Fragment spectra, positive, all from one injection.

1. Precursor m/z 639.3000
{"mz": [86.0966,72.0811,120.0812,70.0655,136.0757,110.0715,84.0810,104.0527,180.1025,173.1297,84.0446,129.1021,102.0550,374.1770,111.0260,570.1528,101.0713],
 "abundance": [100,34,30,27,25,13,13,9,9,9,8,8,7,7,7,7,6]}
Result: Low-mass fragments fit 136.0757 C8H10NO+, 120.0812 C8H10N+, 110.0715 C5H8N3+, 102.0550 C4H8NO2+, 101.0713 C4H9N2O+, 86.0966 C5H12N+, 84.0810 C5H10N+, 84.0446 C4H6NO+, 72.0811 C4H10N+, 70.0655 C4H8N+. Possible markers: 136.0757 (tyrosine immonium), 120.0812 (phenylalanine immonium), 86.0966 (leucine or isoleucine immonium). Formula: undetermined. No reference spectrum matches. Retention 263 s.

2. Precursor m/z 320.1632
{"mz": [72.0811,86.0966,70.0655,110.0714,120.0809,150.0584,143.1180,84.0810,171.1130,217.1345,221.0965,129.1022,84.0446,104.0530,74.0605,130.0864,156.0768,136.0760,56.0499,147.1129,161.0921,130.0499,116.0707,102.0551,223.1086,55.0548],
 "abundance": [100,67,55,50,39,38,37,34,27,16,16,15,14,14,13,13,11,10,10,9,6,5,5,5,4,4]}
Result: Ion C13H26N3O4S+, likely [M+H]+ of C13H25N3O4S; structure open. Retention 55 s.
Candidates for C13H25N3O4S [M+H]+, with the chance of each: 0.28 Val-Ala-Met, CSCCC(NC(=O)C(C)NC(=O)C(N)C(C)C)C(=O)O | 0.72 something else
Peak assignments: 223.1086 C11H15N2O3+ (C2H11NOS lost) | 221.0965 C8H17N2O3S+ (C5H9NO lost) | 217.1345 C13H17N2O+ | 171.1130 C8H15N2O2+ | 161.0921 C6H13N2O3+ | 156.0768 C6H10N3O2+ | 150.0584 C5H12NO2S+ | 147.1129 C6H15N2O2+ | 143.1180 C7H15N2O+ | 136.0760 C8H10NO+ | 130.0864 C6H12NO2+ | 130.0499 C5H8NO3+ | 120.0809 C8H10N+ | 116.0707 C5H10NO2+ | 110.0714 C5H8N3+ | 104.0530 C4H10NS+ | 102.0551 C4H8NO2+ | 86.0966 C5H12N+ | 84.0810 C5H10N+ | 84.0446 C4H6NO+ | 74.0605 C3H8NO+ | 72.0811 C4H10N+ | 70.0655 C4H8N+ | 56.0499 C3H6N+ | 55.0548 C4H7+

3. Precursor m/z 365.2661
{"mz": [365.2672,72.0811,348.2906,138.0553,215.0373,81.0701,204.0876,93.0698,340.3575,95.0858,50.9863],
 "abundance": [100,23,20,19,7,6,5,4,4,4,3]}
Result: Low-mass fragments fit 138.0553 C7H8NO2+, 95.0858 C7H11+, 93.0698 C7H9+, 81.0701 C6H9+, 72.0811 C4H10N+. Formula: undetermined. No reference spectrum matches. Retention 316 s.

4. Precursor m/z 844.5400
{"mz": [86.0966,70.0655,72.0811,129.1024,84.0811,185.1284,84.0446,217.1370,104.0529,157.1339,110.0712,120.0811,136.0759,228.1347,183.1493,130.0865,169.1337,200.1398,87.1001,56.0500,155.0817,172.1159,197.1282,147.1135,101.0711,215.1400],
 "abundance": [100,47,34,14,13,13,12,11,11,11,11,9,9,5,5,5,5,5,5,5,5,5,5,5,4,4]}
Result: Low-mass fragments fit 169.1337 C9H17N2O+, 157.1339 C8H17N2O+, 136.0759 C8H10NO+, 130.0865 C6H12NO2+, 120.0811 C8H10N+, 110.0712 C5H8N3+, 86.0966 C5H12N+, 84.0811 C5H10N+, 84.0446 C4H6NO+, 72.0811 C4H10N+, 70.0655 C4H8N+. Possible markers: 86.0966 (leucine or isoleucine immonium), 70.0655 (proline immonium). Formula: undetermined. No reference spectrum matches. Retention 200 s.

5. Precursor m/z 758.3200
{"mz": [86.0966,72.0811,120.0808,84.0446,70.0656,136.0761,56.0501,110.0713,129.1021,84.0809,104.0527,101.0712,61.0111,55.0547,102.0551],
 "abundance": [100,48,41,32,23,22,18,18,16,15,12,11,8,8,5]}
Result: Low-mass fragments fit 136.0761 C8H10NO+, 120.0808 C8H10N+, 110.0713 C5H8N3+, 101.0712 C4H9N2O+, 86.0966 C5H12N+, 84.0809 C5H10N+, 84.0446 C4H6NO+, 72.0811 C4H10N+, 70.0656 C4H8N+, 56.0501 C3H6N+, 55.0547 C4H7+. Possible markers: 136.0761 (tyrosine immonium), 120.0808 (phenylalanine immonium), 110.0713 (histidine immonium). Formula: undetermined. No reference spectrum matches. Retention 305 s.

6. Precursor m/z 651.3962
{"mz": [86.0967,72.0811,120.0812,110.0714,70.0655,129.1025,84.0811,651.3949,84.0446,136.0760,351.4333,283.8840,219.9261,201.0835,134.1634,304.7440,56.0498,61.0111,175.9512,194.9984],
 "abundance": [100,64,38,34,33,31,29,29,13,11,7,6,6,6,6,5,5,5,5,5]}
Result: Low-mass fragments fit 136.0760 C8H10NO+, 120.0812 C8H10N+, 110.0714 C5H8N3+, 86.0967 C5H12N+, 84.0811 C5H10N+, 84.0446 C4H6NO+, 72.0811 C4H10N+, 70.0655 C4H8N+, 56.0498 C3H6N+. Possible markers: 120.0812 (phenylalanine immonium), 110.0714 (histidine immonium), 86.0967 (leucine or isoleucine immonium). Formula candidates: C33H55N4O9+ 0.22. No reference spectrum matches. Retention 284 s.

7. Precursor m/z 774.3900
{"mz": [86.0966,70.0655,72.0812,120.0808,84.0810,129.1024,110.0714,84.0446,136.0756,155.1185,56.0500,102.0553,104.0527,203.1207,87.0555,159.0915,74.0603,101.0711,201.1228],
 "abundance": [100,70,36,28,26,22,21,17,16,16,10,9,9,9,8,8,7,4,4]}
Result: Low-mass fragments fit 159.0915 C10H11N2+, 155.1185 C8H15N2O+, 136.0756 C8H10NO+, 120.0808 C8H10N+, 110.0714 C5H8N3+, 102.0553 C4H8NO2+, 87.0555 C3H7N2O+, 86.0966 C5H12N+, 84.0810 C5H10N+, 84.0446 C4H6NO+, 74.0603 C3H8NO+, 72.0812 C4H10N+, 70.0655 C4H8N+, 56.0500 C3H6N+. Possible markers: 136.0756 (tyrosine immonium), 120.0808 (phenylalanine immonium), 110.0714 (histidine immonium). Formula: undetermined. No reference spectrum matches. Retention 240 s.

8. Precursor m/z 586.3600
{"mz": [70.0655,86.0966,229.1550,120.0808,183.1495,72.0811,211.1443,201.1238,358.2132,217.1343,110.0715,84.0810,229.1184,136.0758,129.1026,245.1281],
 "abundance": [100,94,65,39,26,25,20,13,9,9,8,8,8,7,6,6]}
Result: Ion C31H48N5O6+, likely [M+H]+ of C31H47N5O6; structure open. Retention 228 s.
Peak assignments: 358.2132 C20H28N3O3+ | 245.1281 C14H17N2O2+ | 229.1550 C11H21N2O3+ | 229.1184 C10H17N2O4+ | 217.1343 C13H17N2O+ | 211.1443 C11H19N2O2+ | 201.1238 C9H17N2O3+ | 183.1495 C10H19N2O+ | 136.0758 C8H10NO+ | 120.0808 C8H10N+ | 110.0715 C5H8N3+ | 86.0966 C5H12N+ | 84.0810 C5H10N+ | 72.0811 C4H10N+ | 70.0655 C4H8N+

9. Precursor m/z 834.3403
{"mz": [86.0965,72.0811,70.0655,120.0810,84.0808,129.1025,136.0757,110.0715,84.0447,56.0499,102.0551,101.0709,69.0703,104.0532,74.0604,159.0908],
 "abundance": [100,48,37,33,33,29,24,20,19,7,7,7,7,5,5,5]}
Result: Low-mass fragments fit 136.0757 C8H10NO+, 120.0810 C8H10N+, 110.0715 C5H8N3+, 102.0551 C4H8NO2+, 101.0709 C4H9N2O+, 86.0965 C5H12N+, 84.0808 C5H10N+, 84.0447 C4H6NO+, 72.0811 C4H10N+, 70.0655 C4H8N+, 69.0703 C5H9+, 56.0499 C3H6N+. Possible markers: 136.0757 (tyrosine immonium), 120.0810 (phenylalanine immonium), 110.0715 (histidine immonium). Formula: undetermined. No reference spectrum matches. Retention 305 s.

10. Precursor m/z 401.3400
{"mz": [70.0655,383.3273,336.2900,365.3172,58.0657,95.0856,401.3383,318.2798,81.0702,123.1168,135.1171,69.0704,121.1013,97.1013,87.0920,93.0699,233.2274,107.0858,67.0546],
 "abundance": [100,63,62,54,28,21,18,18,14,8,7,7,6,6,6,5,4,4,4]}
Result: Low-mass fragments fit 135.1171 C10H15+, 123.1168 C9H15+, 121.1013 C9H13+, 97.1013 C7H13+, 95.0856 C7H11+, 87.0920 C4H11N2+, 81.0702 C6H9+, 70.0655 C4H8N+, 69.0704 C5H9+, 58.0657 C3H8N+. Possible markers: 70.0655 (proline immonium). Formula: undetermined. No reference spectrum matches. Retention 285 s.

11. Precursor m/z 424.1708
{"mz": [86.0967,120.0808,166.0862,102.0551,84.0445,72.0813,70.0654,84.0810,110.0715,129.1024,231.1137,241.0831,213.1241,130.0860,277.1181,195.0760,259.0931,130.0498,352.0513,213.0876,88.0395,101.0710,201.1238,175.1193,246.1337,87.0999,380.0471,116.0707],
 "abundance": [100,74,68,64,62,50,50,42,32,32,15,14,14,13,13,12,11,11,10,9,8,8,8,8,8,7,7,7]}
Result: [M+H]+ of C19H25N3O8; a weak lead is Glu-Glu-Phe, NC(CCC(=O)O)C(=O)NC(CCC(=O)O)C(=O)NC(Cc1ccccc1)C(=O)O or something close to it. Retention 103 s.
Candidates for C19H25N3O8 [M+H]+, with the chance of each: 0.70 Glu-Glu-Phe, NC(CCC(=O)O)C(=O)NC(CCC(=O)O)C(=O)NC(Cc1ccccc1)C(=O)O | 0.30 something else
Peak assignments: 277.1181 C14H17N2O4+ | 259.0931 C10H15N2O6+ | 246.1337 C11H20NO5+ | 241.0831 C10H13N2O5+ | 231.1137 C13H15N2O2+ | 213.1241 C10H17N2O3+ | 213.0876 C9H13N2O4+ | 201.1238 C9H17N2O3+ | 195.0760 C9H11N2O3+ | 166.0862 C9H12NO2+ | 130.0860 C6H12NO2+ | 130.0498 C5H8NO3+ | 120.0808 C8H10N+ | 116.0707 C5H10NO2+ | 110.0715 C5H8N3+ | 102.0551 C4H8NO2+ | 101.0710 C4H9N2O+ | 88.0395 C3H6NO2+ | 86.0967 C5H12N+ | 84.0810 C5H10N+ | 84.0445 C4H6NO+ | 72.0813 C4H10N+ | 70.0654 C4H8N+

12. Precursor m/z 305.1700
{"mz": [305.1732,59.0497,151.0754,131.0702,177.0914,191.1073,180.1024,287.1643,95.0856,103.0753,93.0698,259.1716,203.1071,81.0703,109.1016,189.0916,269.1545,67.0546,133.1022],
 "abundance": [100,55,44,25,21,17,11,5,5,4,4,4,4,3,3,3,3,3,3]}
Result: Formula candidates: C13H25N2O6+ 0.72. The first would be C13H24N2O6 as [M+H]+. Under C13H25N2O6+: main product ions: 191.1073 C12H15O2+, 189.0916 C12H13O2+, 180.1024 C10H14NO2+, 177.0914 C11H13O2+, 151.0754 C9H11O2+, 133.1022 C10H13+, 131.0702 C6H11O3+, 109.1016 C8H13+, 103.0753 C5H11O2+, 95.0856 C7H11+, 93.0698 C7H9+, 81.0703 C6H9+, 67.0546 C5H7+, 59.0497 C3H7O+. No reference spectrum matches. Retention 276 s.

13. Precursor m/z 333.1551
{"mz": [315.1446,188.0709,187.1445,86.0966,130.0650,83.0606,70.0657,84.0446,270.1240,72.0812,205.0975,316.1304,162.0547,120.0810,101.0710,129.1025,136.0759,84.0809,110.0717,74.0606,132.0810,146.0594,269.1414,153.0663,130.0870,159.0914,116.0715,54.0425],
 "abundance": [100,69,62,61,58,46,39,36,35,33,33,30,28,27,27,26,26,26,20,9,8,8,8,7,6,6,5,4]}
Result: [M+H]+ of C16H20N4O4; a weak lead is Glutaminyl-tryptophan, NC(=O)CCC(N)C(=O)NC(Cc1c[nH]c2ccccc12)C(=O)O or something close to it. Retention 97 s.
Candidates for C16H20N4O4 [M+H]+, with the chance of each: 0.58 Glutaminyl-tryptophan, NC(=O)CCC(N)C(=O)NC(Cc1c[nH]c2ccccc12)C(=O)O | 0.42 something else
Peak assignments: 316.1304 C16H18N3O4+ (NH3 lost) | 315.1446 C16H19N4O3+ (H2O lost) | 270.1240 C15H16N3O2+ (CH5NO2 lost) | 205.0975 C11H13N2O2+ | 188.0709 C11H10NO2+ | 162.0547 C9H8NO2+ | 159.0914 C10H11N2+ | 153.0663 C7H9N2O2+ | 146.0594 C9H8NO+ | 136.0759 C8H10NO+ | 132.0810 C9H10N+ | 130.0870 C6H12NO2+ | 130.0650 C9H8N+ | 120.0810 C8H10N+ | 116.0715 C5H10NO2+ | 110.0717 C5H8N3+ | 101.0710 C4H9N2O+ | 86.0966 C5H12N+ | 84.0809 C5H10N+ | 84.0446 C4H6NO+ | 83.0606 C4H7N2+ | 74.0606 C3H8NO+ | 72.0812 C4H10N+ | 70.0657 C4H8N+

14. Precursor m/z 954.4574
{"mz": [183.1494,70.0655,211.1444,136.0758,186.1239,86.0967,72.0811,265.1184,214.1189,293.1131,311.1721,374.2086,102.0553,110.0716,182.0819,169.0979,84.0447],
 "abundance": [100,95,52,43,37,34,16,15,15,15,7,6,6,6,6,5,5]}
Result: Low-mass fragments fit 136.0758 C8H10NO+, 110.0716 C5H8N3+, 102.0553 C4H8NO2+, 86.0967 C5H12N+, 72.0811 C4H10N+, 70.0655 C4H8N+. Possible markers: 136.0758 (tyrosine immonium), 86.0967 (leucine or isoleucine immonium), 70.0655 (proline immonium). Formula: undetermined. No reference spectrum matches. Retention 184 s.

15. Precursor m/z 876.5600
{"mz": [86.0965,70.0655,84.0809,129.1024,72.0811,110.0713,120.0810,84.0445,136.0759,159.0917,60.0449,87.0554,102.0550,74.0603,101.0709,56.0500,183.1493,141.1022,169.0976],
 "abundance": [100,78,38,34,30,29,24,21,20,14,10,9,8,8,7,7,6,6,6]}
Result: Low-mass fragments fit 169.0976 C8H13N2O2+, 159.0917 C10H11N2+, 141.1022 C7H13N2O+, 136.0759 C8H10NO+, 120.0810 C8H10N+, 110.0713 C5H8N3+, 102.0550 C4H8NO2+, 101.0709 C4H9N2O+, 87.0554 C3H7N2O+, 86.0965 C5H12N+, 84.0809 C5H10N+, 84.0445 C4H6NO+, 74.0603 C3H8NO+, 72.0811 C4H10N+, 70.0655 C4H8N+, 60.0449 C2H6NO+, 56.0500 C3H6N+. Possible markers: 136.0759 (tyrosine immonium), 120.0810 (phenylalanine immonium), 110.0713 (histidine immonium). Formula: undetermined. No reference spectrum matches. Retention 265 s.

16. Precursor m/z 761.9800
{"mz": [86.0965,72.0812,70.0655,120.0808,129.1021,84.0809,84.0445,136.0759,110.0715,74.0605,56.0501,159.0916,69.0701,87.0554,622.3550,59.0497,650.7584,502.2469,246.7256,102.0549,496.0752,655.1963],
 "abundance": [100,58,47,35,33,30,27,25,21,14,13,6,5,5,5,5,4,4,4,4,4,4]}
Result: Low-mass fragments fit 159.0916 C10H11N2+, 136.0759 C8H10NO+, 120.0808 C8H10N+, 110.0715 C5H8N3+, 87.0554 C3H7N2O+, 86.0965 C5H12N+, 84.0809 C5H10N+, 84.0445 C4H6NO+, 74.0605 C3H8NO+, 72.0812 C4H10N+, 70.0655 C4H8N+, 69.0701 C5H9+, 56.0501 C3H6N+. Possible markers: 136.0759 (tyrosine immonium), 120.0808 (phenylalanine immonium), 110.0715 (histidine immonium). Formula: undetermined. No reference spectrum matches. Retention 289 s.

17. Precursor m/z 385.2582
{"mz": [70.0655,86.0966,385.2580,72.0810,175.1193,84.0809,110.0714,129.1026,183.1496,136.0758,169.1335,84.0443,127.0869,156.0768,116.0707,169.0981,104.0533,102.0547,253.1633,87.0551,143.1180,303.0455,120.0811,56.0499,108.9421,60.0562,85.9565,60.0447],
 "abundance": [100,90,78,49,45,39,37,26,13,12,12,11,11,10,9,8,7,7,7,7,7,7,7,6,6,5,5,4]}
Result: Low-mass fragments fit 169.1335 C9H17N2O+, 156.0768 C6H10N3O2+, 143.1180 C7H15N2O+, 136.0758 C8H10NO+, 127.0869 C6H11N2O+, 120.0811 C8H10N+, 116.0707 C5H10NO2+, 110.0714 C5H8N3+, 102.0547 C4H8NO2+, 87.0551 C3H7N2O+, 86.0966 C5H12N+, 84.0809 C5H10N+, 84.0443 C4H6NO+, 72.0810 C4H10N+, 70.0655 C4H8N+, 56.0499 C3H6N+. Possible markers: 110.0714 (histidine immonium), 86.0966 (leucine or isoleucine immonium), 84.0809 (lysine or pipecolate immonium). Formula: undetermined. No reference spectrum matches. Retention 106 s.

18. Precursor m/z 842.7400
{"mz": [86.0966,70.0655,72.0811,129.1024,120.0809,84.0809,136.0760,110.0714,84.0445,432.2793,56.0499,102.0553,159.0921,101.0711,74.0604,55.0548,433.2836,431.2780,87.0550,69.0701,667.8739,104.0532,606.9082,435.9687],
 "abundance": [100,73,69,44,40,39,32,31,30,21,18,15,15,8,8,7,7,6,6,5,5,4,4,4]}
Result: Low-mass fragments fit 159.0921 C10H11N2+, 136.0760 C8H10NO+, 120.0809 C8H10N+, 110.0714 C5H8N3+, 102.0553 C4H8NO2+, 101.0711 C4H9N2O+, 87.0550 C3H7N2O+, 86.0966 C5H12N+, 84.0809 C5H10N+, 84.0445 C4H6NO+, 74.0604 C3H8NO+, 72.0811 C4H10N+, 70.0655 C4H8N+, 69.0701 C5H9+, 56.0499 C3H6N+, 55.0548 C4H7+. Possible markers: 159.0921 (tryptophan immonium), 136.0760 (tyrosine immonium), 120.0809 (phenylalanine immonium). Formula: undetermined. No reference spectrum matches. Retention 295 s.

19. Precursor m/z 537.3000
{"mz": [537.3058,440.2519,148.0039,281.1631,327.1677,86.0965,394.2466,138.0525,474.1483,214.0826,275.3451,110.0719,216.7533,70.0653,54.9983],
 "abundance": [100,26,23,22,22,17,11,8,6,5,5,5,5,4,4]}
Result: Low-mass fragments fit 86.0965 C5H12N+, 70.0653 C4H8N+. Possible markers: 86.0965 (leucine or isoleucine immonium), 70.0653 (proline immonium). Formula: undetermined. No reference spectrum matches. Retention 278 s.

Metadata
Source: Mus musculus
Acquired on: Q Exactive
This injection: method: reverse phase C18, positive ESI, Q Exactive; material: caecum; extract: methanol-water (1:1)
Project: ABX 3D Mouse Plates 1-16
Tags: 3DMouse
